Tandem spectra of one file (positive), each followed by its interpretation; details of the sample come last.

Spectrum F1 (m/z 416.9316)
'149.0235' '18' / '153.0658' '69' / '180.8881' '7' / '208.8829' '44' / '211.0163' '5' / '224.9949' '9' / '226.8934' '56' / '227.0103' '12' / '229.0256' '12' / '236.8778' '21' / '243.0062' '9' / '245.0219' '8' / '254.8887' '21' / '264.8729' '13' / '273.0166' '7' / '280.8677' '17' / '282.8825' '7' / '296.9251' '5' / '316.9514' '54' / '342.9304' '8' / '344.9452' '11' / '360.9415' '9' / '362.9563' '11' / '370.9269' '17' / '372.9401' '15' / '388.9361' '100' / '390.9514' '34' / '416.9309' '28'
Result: Likely inorganic or metal-containing ion. (p = 0.80). Eluted at 1.1 min.

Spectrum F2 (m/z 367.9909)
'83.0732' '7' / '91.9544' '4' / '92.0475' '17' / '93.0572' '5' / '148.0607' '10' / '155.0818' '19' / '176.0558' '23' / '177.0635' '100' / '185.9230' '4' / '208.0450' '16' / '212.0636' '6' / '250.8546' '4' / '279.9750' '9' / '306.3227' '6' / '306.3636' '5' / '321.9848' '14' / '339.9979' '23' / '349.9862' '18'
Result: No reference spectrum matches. No formula scored well. Losses from the precursor: CH2O2 to 321.9848. Fragments with one fitting formula: 155.0818 C7H11N2O2+, 148.0607 C5H10NO4+. Eluted at 1.0 min.

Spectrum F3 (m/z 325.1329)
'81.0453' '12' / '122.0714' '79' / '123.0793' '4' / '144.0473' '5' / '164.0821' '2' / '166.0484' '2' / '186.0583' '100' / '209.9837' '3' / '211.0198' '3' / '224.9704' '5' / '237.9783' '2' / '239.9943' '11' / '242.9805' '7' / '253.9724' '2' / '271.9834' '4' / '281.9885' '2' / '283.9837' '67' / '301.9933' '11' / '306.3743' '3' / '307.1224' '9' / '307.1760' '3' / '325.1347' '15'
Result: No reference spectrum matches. No formula scored well. Fragments with one fitting formula: 122.0714 C6H8N3+, 81.0453 C4H5N2+. Eluted at 1.2 min.

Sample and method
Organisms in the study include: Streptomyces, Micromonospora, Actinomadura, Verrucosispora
Acquired on: Q Exactive
Material: bacterial culture crude extract
Extract: ethyl acetate
Strain: PTE-061
Medium: medium A1
Time: 7 days
Method: Q Exactive, C18, positive mode
Data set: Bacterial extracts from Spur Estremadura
